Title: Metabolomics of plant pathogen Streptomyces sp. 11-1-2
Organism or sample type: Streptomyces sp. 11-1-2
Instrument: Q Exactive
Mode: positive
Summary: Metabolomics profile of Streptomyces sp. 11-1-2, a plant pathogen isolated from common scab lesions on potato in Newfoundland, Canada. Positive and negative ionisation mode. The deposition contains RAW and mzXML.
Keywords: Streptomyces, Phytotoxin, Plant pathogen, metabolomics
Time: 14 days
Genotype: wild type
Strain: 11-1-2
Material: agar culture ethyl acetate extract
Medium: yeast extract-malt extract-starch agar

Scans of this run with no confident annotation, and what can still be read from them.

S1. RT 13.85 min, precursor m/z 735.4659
strong (>30%): 125.0963 [C8H13O+] 149.0961 [C10H13O+] 735.4597 107.0859 [C8H11+]
medium (5-30%): 123.0806 [C8H11O+] 293.2109 [C18H29O3+] 247.1691 [C16H23O2+] 417.2993 95.0860 [C7H11+] 275.2004 [C18H27O2+] 163.1117 [C11H15O+] 477.3210 [C28H45O6+] 109.1015 [C8H13+] 399.2889 [C26H39O3+]
Interpretation: Tentative composition C41H67O11+. This ion alone may not settle the call.

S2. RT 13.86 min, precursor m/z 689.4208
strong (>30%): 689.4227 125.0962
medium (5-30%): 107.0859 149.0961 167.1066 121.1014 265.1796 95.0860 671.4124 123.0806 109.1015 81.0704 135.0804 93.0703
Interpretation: Losses from the precursor: H2O to 671.4124. Small ions: 149.0961 C10H13O+, 135.0804 C9H11O+, 125.0962 C8H13O+, 123.0806 C8H11O+, 121.1014 C9H13+, 109.1015 C8H13+, 107.0859 C8H11+, 95.0860 C7H11+, 93.0703 C7H9+, 81.0704 C6H9+. Candidate ion formulas, none certain: C46H57O5+, score 0.44; C34H61N2O12+, score 0.21. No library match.

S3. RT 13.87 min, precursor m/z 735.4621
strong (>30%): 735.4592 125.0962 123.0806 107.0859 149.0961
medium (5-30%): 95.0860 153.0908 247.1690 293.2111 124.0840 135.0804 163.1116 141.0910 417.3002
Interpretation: Candidate ion formulas, none certain: C48H63O6+, score 0.70. Top candidate: [M+H]+ of C48H62O6. Assuming C48H63O6+: fragment formulas: 417.3002 C26H41O4+, 293.2111 C18H29O3+, 247.1690 C16H23O2+, 163.1116 C11H15O+, 153.0908 C9H13O2+, 149.0961 C10H13O+, 141.0910 C8H13O2+, 135.0804 C9H11O+, 125.0962 C8H13O+, 123.0806 C8H11O+, 107.0859 C8H11+, 95.0860 C7H11+. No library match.

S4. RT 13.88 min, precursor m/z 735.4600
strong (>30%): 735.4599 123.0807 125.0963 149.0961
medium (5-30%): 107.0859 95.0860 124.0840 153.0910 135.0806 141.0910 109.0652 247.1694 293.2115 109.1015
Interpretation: Small ions: 149.0961 C10H13O+, 141.0910 C8H13O2+, 135.0806 C9H11O+, 125.0963 C8H13O+, 123.0807 C8H11O+, 109.1015 C8H13+, 109.0652 C7H9O+, 107.0859 C8H11+, 95.0860 C7H11+. No confident formula. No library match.

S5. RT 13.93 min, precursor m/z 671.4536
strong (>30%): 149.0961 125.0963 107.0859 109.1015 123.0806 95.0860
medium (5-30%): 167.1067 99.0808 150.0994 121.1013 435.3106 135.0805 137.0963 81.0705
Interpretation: Small ions: 149.0961 C10H13O+, 137.0963 C9H13O+, 135.0805 C9H11O+, 125.0963 C8H13O+, 123.0806 C8H11O+, 121.1013 C9H13+, 109.1015 C8H13+, 107.0859 C8H11+, 99.0808 C6H11O+, 95.0860 C7H11+, 81.0705 C6H9+. No confident formula. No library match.

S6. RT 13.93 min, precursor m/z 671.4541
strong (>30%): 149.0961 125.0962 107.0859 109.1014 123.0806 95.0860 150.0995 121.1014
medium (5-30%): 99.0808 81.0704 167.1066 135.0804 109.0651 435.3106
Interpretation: Small ions: 149.0961 C10H13O+, 135.0804 C9H11O+, 125.0962 C8H13O+, 123.0806 C8H11O+, 121.1014 C9H13+, 109.1014 C8H13+, 109.0651 C7H9O+, 107.0859 C8H11+, 99.0808 C6H11O+, 95.0860 C7H11+, 81.0704 C6H9+. No confident formula. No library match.

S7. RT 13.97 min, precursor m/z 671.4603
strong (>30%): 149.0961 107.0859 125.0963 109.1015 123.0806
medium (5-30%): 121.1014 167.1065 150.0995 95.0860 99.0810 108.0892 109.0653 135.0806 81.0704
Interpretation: Small ions: 149.0961 C10H13O+, 135.0806 C9H11O+, 125.0963 C8H13O+, 123.0806 C8H11O+, 121.1014 C9H13+, 109.1015 C8H13+, 109.0653 C7H9O+, 107.0859 C8H11+, 99.0810 C6H11O+, 95.0860 C7H11+, 81.0704 C6H9+. Candidate ion formulas, none certain: C32H68N2O10P+, score 0.12. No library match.

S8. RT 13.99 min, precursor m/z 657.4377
strong (>30%): 149.0962 [C10H13O+] 107.0859 [C8H11+] 125.0963 [C8H13O+] 109.1016 [C8H13+] 123.0807 [C8H11O+] 121.1014 [C9H13+] 150.0995 95.0861 [C7H11+]
medium (5-30%): 135.0807 [C9H11O+] 99.0809 [C6H11O+] 108.0891 126.0996 153.0908 [C9H13O2+] 81.0705 [C6H9+]
Interpretation: Tentatively C=CC=CCCC1OC2CCC3(C)OC4C(O)CC5(C)OC(CCC=C(C)C(C)=CC=O)C(C)CC5OC4CC3OC2CCC1(C)O or a related isomer (C39H60O8, [M+H]+).
Candidates for C39H60O8 [M+H]+, with the chance of each: C=CC=CCCC1OC2CCC3(C)OC4C(O)CC5(C)OC(CCC=C(C)C(C)=CC=O)C(C)CC5OC4CC3OC2CCC1(C)O 21%; C=CC=CCCC1CC(C)(O)CC2OC3CC4OC5CC(C)C(CCC=C(C)C(C)=CC=O)OC5(C)CC(O)C4OC3(C)CCC2O1 10%; other 69%

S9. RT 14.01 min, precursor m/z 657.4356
strong (>30%): 107.0859 [C8H11+] 125.0963 [C8H13O+] 149.0961 [C10H13O+] 109.1015 [C8H13+] 123.0806 [C8H11O+] 153.0912 [C9H13O2+] 135.0806 [C9H11O+]
medium (5-30%): 95.0861 [C7H11+] 150.0994 121.1013 [C9H13+] 99.0809 [C6H11O+] 108.0892 81.0704 [C6H9+] 167.1067 [C10H15O2+]
Interpretation: Tentatively C=CC=CCCC1OC2CCC3(C)OC4C(O)CC5(C)OC(CCC=C(C)C(C)=CC=O)C(C)CC5OC4CC3OC2CCC1(C)O or a related isomer (C39H60O8, [M+H]+).
Candidates for C39H60O8 [M+H]+, with the chance of each: C=CC=CCCC1OC2CCC3(C)OC4C(O)CC5(C)OC(CCC=C(C)C(C)=CC=O)C(C)CC5OC4CC3OC2CCC1(C)O 21%; C=CC=CCCC1CC(C)(O)CC2OC3CC4OC5CC(C)C(CCC=C(C)C(C)=CC=O)OC5(C)CC(O)C4OC3(C)CCC2O1 10%; other 69%

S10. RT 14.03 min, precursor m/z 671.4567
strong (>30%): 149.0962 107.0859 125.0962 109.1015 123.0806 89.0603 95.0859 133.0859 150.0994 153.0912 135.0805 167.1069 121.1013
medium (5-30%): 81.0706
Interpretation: Small ions: 167.1069 C10H15O2+, 153.0912 C9H13O2+, 149.0962 C10H13O+, 135.0805 C9H11O+, 133.0859 C6H13O3+, 125.0962 C8H13O+, 123.0806 C8H11O+, 121.1013 C9H13+, 109.1015 C8H13+, 107.0859 C8H11+, 95.0859 C7H11+, 89.0603 C4H9O2+. Candidate ion formulas, none certain: C33H67O13+, score 0.29. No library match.

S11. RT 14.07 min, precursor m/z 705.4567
strong (>30%): 125.0963 [C8H13O+] 107.0859 [C8H11+] 185.1173 [C10H17O3+] 149.0961 [C10H13O+] 167.1066 [C10H15O2+] 153.0910 [C9H13O2+] 123.0806 [C8H11O+] 265.1798 [C16H25O3+]
medium (5-30%): 95.0860 [C7H11+] 135.0805 [C9H11O+] 109.1014 [C8H13+] 121.1014 [C9H13+] 81.0705 [C6H9+] 247.1695 [C16H23O2+]
Interpretation: Tentative composition C40H65O10+.

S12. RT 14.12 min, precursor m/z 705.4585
strong (>30%): 107.0859 [C8H11+] 125.0962 [C8H13O+] 185.1173 [C10H17O3+] 149.0961 [C10H13O+] 153.0910 [C9H13O2+] 167.1067 [C10H15O2+] 123.0806 [C8H11O+]
medium (5-30%): 135.0805 [C9H11O+] 265.1797 [C16H25O3+] 95.0860 [C7H11+] 109.1015 [C8H13+] 81.0705 [C6H9+] 93.0704 [C7H9+] 170.1177
Interpretation: Tentative composition C40H65O10+.

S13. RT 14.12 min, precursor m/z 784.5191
strong (>30%): 125.0962 [C8H13O+] 149.0961 [C10H13O+] 107.0859 [C8H11+]
medium (5-30%): 123.0806 [C8H11O+] 717.4566 [C41H65O10+] 109.1015 [C8H13+] 135.0805 [C9H11O+] 247.1691 [C16H23O2+] 81.0704 [C6H9+] 95.0859 [C7H11+] 159.1168 [C12H15+] 699.4468 [C41H63O9+] 109.0651 [C7H9O+] 137.0961 [C9H13O+]
Interpretation: Tentatively COC1CC(CC2CCC(C)C(C(C)C(=O)O)O2)OC2(OC(C)(C3CCC(C)(C4OC(C5OC(O)(COC(C)=O)C(C)CC5C)CC4C)O3)CC2C)C1C or a related isomer (C42H70O12, [M+NH4]+).
Candidates for C42H70O12 [M+NH4]+, with the chance of each: COC1CC(CC2CCC(C)C(C(C)C(=O)O)O2)OC2(OC(C)(C3CCC(C)(C4OC(C5OC(O)(COC(C)=O)C(C)CC5C)CC4C)O3)CC2C)C1C 33%; other 67%

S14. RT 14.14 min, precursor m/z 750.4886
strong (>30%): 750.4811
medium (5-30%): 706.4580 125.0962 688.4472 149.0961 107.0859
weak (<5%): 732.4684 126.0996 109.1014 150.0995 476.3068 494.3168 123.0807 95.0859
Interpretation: Small ions: 149.0961 C10H13O+, 125.0962 C8H13O+, 123.0807 C8H11O+, 109.1014 C8H13+, 107.0859 C8H11+, 95.0859 C7H11+. No confident formula. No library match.

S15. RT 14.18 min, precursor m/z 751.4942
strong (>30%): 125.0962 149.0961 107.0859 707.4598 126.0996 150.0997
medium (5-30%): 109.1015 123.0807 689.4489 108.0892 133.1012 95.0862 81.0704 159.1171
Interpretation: Small ions: 159.1171 C12H15+, 149.0961 C10H13O+, 133.1012 C10H13+, 125.0962 C8H13O+, 123.0807 C8H11O+, 109.1015 C8H13+, 107.0859 C8H11+, 81.0704 C6H9+. Candidate ion formulas, none certain: C37H71N2O13+, score 0.25. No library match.

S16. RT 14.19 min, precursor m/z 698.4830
strong (>30%): 89.0602 125.0963 [C8H13O+] 107.0859 [C8H11+] 133.0860 149.0962 [C10H13O+]
medium (5-30%): 615.4173 71.0862 [C5H11+] 123.0807 [C8H11O+] 177.1126 126.0997 109.1015 [C8H13+] 633.4251 [C36H59NO8+•] 85.1018 [C6H13+] 435.3088
Interpretation: Tentative composition C38H68NO10+.

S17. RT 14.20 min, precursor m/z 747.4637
strong (>30%): 125.0962 [C8H13O+] 149.0960 [C10H13O+] 107.0858 [C8H11+]
medium (5-30%): 123.0805 [C8H11O+] 247.1690 [C16H23O2+] 109.1014 [C8H13+] 705.4554 [C38H66NaO10+] 135.0804 [C9H11O+] 159.1167 [C12H15+] 95.0859 [C7H11+] 109.0650 [C7H9O+] 105.0702 [C8H9+] 137.0961 [C9H13O+] 93.0703 [C7H9+]
Interpretation: Tentatively Nigericin, COC1CC(CC2CCC(C)C(C(C)C(=O)O)O2)OC2(OC(C)(C3CCC(C)(C4OC(C5OC(O)(CO)C(C)CC5C)CC4C)O3)CC2C)C1C or a related isomer (C40H68O11, [M+Na]+). This ion alone may not settle the call.

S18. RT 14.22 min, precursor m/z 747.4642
strong (>30%): 125.0962 [C8H13O+] 149.0961 [C10H13O+] 107.0858 [C8H11+]
medium (5-30%): 109.1014 [C8H13+] 247.1691 [C16H23O2+] 123.0805 [C8H11O+] 135.0804 [C9H11O+] 95.0860 [C7H11+] 159.1166 [C12H15+] 81.0704 [C6H9+] 133.1012 [C10H13+] 105.0702 [C8H9+] 93.0703 [C7H9+] 109.0650 [C7H9O+]
Interpretation: [M+Na]+ of C40H68O11; probably Nigericin, COC1CC(CC2CCC(C)C(C(C)C(=O)O)O2)OC2(OC(C)(C3CCC(C)(C4OC(C5OC(O)(CO)C(C)CC5C)CC4C)O3)CC2C)C1C or a near isomer. This ion alone may not settle the call.

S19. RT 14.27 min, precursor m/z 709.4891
strong (>30%): 107.0858 [C8H11+] 185.1173 [C10H17O3+] 153.0909 [C9H13O2+] 125.0961 [C8H13O+] 129.0910 [C7H13O2+] 123.0806 [C8H11O+] 169.1221 [C10H17O2+] 135.0804 [C9H11O+]
medium (5-30%): 95.0860 [C7H11+] 109.1014 [C8H13+] 123.1171 [C9H15+] 151.1120 [C10H15O+] 133.1013 [C10H13+] 81.0704 [C6H9+]
Interpretation: Ion C40H69O10+, likely [M+H]+ of C40H68O10; structure open.

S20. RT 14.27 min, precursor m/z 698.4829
strong (>30%): 125.0962 [C8H13O+] 149.0960 [C10H13O+] 107.0859 [C8H11+] 615.4181 123.0809 [C8H11O+]
medium (5-30%): 126.0995 108.0891 150.0993 109.1015 [C8H13+] 95.0859 [C7H11+] 633.4264 [C36H59NO8+•] 109.0650 [C7H9O+] 81.0704 [C6H9+] 135.0804 [C9H11O+]
Interpretation: Tentative composition C38H68NO10+.

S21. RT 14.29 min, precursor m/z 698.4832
strong (>30%): 125.0963 [C8H13O+] 149.0962 [C10H13O+] 107.0858 [C8H11+]
medium (5-30%): 126.0996 615.4196 123.0808 [C8H11O+] 109.1016 [C8H13+] 150.0996 135.0804 [C9H11O+] 108.0890 248.1733 81.0706 [C6H9+] 109.0651 [C7H9O+] 95.0859 [C7H11+]
Interpretation: Ion C38H68NO10+, likely [M+NH4]+ of C38H64O10; structure open.

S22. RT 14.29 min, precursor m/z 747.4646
strong (>30%): 125.0962 [C8H13O+] 149.0961 [C10H13O+] 107.0858 [C8H11+]
medium (5-30%): 123.0806 [C8H11O+] 109.1015 [C8H13+] 247.1690 [C16H23O2+] 135.0805 [C9H11O+] 159.1168 [C12H15+] 81.0704 [C6H9+] 95.0860 [C7H11+] 109.0651 [C7H9O+] 133.1012 [C10H13+] 121.1013 [C9H13+] 93.0703 [C7H9+]
Interpretation: Tentatively Nigericin, COC1CC(CC2CCC(C)C(C(C)C(=O)O)O2)OC2(OC(C)(C3CCC(C)(C4OC(C5OC(O)(CO)C(C)CC5C)CC4C)O3)CC2C)C1C or a related isomer (C40H68O11, [M+Na]+). This ion alone may not settle the call.

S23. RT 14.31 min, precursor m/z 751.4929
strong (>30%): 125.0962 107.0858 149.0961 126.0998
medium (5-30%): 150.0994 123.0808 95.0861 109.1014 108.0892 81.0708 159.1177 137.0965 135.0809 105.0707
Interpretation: Small ions: 149.0961 C10H13O+, 137.0965 C9H13O+, 135.0809 C9H11O+, 125.0962 C8H13O+, 123.0808 C8H11O+, 109.1014 C8H13+, 107.0858 C8H11+, 95.0861 C7H11+. No confident formula. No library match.

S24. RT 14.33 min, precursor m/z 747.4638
strong (>30%): 125.0962 [C8H13O+] 149.0961 [C10H13O+] 107.0858 [C8H11+]
medium (5-30%): 109.1015 [C8H13+] 247.1691 [C16H23O2+] 123.0806 [C8H11O+] 135.0804 [C9H11O+] 159.1167 [C12H15+] 95.0860 [C7H11+] 81.0704 [C6H9+] 137.0962 [C9H13O+] 109.0651 [C7H9O+] 705.4541 [C38H66NaO10+] 133.1012 [C10H13+]
Interpretation: Tentatively Nigericin, COC1CC(CC2CCC(C)C(C(C)C(=O)O)O2)OC2(OC(C)(C3CCC(C)(C4OC(C5OC(O)(CO)C(C)CC5C)CC4C)O3)CC2C)C1C or a related isomer (C40H68O11, [M+Na]+). This ion alone may not settle the call.

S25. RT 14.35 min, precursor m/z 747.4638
strong (>30%): 125.0962 [C8H13O+] 149.0960 [C10H13O+] 107.0858 [C8H11+]
medium (5-30%): 109.1014 [C8H13+] 123.0806 [C8H11O+] 247.1690 [C16H23O2+] 159.1166 [C12H15+] 135.0804 [C9H11O+] 705.4545 [C38H66NaO10+] 95.0859 [C7H11+] 81.0704 [C6H9+] 133.1011 [C10H13+] 109.0650 [C7H9O+] 137.0960 [C9H13O+]
Interpretation: Tentatively Nigericin, COC1CC(CC2CCC(C)C(C(C)C(=O)O)O2)OC2(OC(C)(C3CCC(C)(C4OC(C5OC(O)(CO)C(C)CC5C)CC4C)O3)CC2C)C1C or a related isomer (C40H68O11, [M+Na]+). This ion alone may not settle the call.

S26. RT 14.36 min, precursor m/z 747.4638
strong (>30%): 125.0962 [C8H13O+] 149.0961 [C10H13O+] 107.0859 [C8H11+]
medium (5-30%): 123.0807 [C8H11O+] 247.1692 [C16H23O2+] 109.1015 [C8H13+] 705.4541 [C38H66NaO10+] 135.0805 [C9H11O+] 159.1168 [C12H15+] 95.0860 [C7H11+] 133.1012 [C10H13+] 81.0704 [C6H9+] 93.0704 [C7H9+] 137.0962 [C9H13O+]
Interpretation: Tentatively Nigericin, COC1CC(CC2CCC(C)C(C(C)C(=O)O)O2)OC2(OC(C)(C3CCC(C)(C4OC(C5OC(O)(CO)C(C)CC5C)CC4C)O3)CC2C)C1C or a related isomer (C40H68O11, [M+Na]+). This ion alone may not settle the call.

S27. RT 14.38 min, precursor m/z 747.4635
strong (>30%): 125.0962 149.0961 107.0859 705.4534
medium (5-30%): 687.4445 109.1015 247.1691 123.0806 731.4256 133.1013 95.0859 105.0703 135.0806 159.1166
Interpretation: Losses from the precursor: C2H2O to 705.4534, C2H4O2 to 687.4445. Small ions: 149.0961 C10H13O+, 135.0806 C9H11O+, 133.1013 C10H13+, 125.0962 C8H13O+, 123.0806 C8H11O+, 109.1015 C8H13+, 107.0859 C8H11+, 105.0703 C8H9+, 95.0859 C7H11+. Candidate ion formulas, none certain: C37H67N2O13+, score 0.44. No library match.

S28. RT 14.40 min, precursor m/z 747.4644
strong (>30%): 705.4537 125.0962 [C8H13O+] 149.0961 [C10H13O+] 107.0859 [C8H11+] 687.4442 [C38H64NaO9+] 731.4233
medium (5-30%): 237.1094 [C11H18NaO4+] 123.0805 [C8H11O+] 247.1691 [C16H23O2+] 573.3736 109.1014 [C8H13+] 135.0803 [C9H11O+] 159.1165 [C12H15+] 95.0860 [C7H11+]
Interpretation: Tentative composition C40H68NaO11+. This ion alone may not settle the call.

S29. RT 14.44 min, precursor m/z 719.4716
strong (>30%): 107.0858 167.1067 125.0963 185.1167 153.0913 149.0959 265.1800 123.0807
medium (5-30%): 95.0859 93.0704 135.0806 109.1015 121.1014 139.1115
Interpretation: Small ions: 153.0913 C9H13O2+, 149.0959 C10H13O+, 139.1115 C9H15O+, 135.0806 C9H11O+, 125.0963 C8H13O+, 123.0807 C8H11O+, 121.1014 C9H13+, 109.1015 C8H13+, 107.0858 C8H11+, 95.0859 C7H11+, 93.0704 C7H9+. No confident formula. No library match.
